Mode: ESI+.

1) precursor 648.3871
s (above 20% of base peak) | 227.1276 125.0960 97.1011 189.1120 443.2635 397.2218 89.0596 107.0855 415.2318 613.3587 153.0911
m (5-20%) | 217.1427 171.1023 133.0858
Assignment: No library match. Formula: undetermined. Low-mass fragments fit 153.0911 C9H13O2+, 133.0858 C6H13O3+, 125.0960 C8H13O+, 107.0855 C8H11+, 97.1011 C7H13+, 89.0596 C4H9O2+. RT 360 s.

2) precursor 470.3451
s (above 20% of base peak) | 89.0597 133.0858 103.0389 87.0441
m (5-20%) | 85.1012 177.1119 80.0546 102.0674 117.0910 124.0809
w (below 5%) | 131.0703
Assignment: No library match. Formula: undetermined. Low-mass fragments fit 133.0858 C6H13O3+, 117.0910 C6H13O2+, 103.0389 C4H7O3+, 89.0597 C4H9O2+, 87.0441 C4H7O2+, 85.1012 C6H13+. RT 387 s.

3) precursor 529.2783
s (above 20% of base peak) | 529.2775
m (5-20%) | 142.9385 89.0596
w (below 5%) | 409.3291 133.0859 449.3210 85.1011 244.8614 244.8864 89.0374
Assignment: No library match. Formula: undetermined. Losses from the precursor: SO3 to 449.3210. Low-mass fragments fit 133.0859 C6H13O3+, 89.0596 C4H9O2+, 85.1011 C6H13+. RT 443 s.

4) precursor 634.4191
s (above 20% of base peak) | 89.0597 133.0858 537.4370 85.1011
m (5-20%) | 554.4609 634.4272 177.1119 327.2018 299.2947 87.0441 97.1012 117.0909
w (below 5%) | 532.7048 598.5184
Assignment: Likely formula C29H60O11S ([M+NH4]+, ion C29H64NO11S+). RT 449 s.
Chance of each structure for C29H60O11S [M+NH4]+: 15% CCCCCCCCCCCCCCCOCCOCCOCCOCCOCCOCCOCCOS(=O)(=O)O (in silico); 85% something else
Assigned peaks: 537.4370 C29H61O8+; 327.2018 C14H31O8+; 299.2947 C19H39O2+; 177.1119 C8H17O4+; 133.0858 C6H13O3+; 117.0909 C6H13O2+; 97.1012 C7H13+; 89.0597 C4H9O2+; 87.0441 C4H7O2+; 85.1011 C6H13+

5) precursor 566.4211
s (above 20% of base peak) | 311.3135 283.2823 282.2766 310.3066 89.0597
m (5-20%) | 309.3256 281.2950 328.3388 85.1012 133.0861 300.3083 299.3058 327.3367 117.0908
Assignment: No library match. Formula: undetermined. Low-mass fragments fit 133.0861 C6H13O3+, 117.0908 C6H13O2+, 89.0597 C4H9O2+, 85.1012 C6H13+. RT 516 s.

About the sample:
Source given for the study: Homo sapiens
Mass spectrometer: Q Exactive
Preparation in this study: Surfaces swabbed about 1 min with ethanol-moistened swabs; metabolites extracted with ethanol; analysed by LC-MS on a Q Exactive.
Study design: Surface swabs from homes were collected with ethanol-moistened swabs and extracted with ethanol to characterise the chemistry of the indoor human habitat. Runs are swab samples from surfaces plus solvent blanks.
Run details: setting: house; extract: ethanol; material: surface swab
Data set: Homechem LCMS data
Keywords: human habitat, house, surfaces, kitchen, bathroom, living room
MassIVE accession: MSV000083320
